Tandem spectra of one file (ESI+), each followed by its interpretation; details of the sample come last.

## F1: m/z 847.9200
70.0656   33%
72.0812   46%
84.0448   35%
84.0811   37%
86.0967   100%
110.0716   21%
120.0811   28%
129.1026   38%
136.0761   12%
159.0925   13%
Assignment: Low-mass fragments fit 159.0925 C10H11N2+, 136.0761 C8H10NO+, 129.1026 C6H13N2O+, 120.0811 C8H10N+, 110.0716 C5H8N3+, 86.0967 C5H12N+, 84.0811 C5H10N+, 84.0448 C4H6NO+, 72.0812 C4H10N+, 70.0656 C4H8N+. No formula scored well. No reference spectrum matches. RT 5.8 min.

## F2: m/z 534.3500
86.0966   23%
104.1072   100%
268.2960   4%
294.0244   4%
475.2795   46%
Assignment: Low-mass fragments fit 104.1072 C5H14NO+, 86.0966 C5H12N+. No formula scored well. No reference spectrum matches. RT 6.2 min.

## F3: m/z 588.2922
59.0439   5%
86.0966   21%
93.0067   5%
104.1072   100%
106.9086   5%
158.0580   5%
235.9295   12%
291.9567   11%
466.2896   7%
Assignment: Low-mass fragments fit 104.1072 C5H14NO+, 86.0966 C5H12N+. No formula scored well. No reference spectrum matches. RT 6.9 min.

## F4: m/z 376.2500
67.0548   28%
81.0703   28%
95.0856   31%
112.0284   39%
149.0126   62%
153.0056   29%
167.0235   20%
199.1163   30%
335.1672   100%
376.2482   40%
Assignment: Low-mass fragments fit 95.0856 C7H11+, 81.0703 C6H9+, 67.0548 C5H7+. No formula scored well. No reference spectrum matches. RT 7.3 min.

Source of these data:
Organism: Mus musculus
Acquired on: Q Exactive
Run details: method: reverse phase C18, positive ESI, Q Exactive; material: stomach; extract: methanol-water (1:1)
Dataset: ABX 3D Mouse Plates 1-16
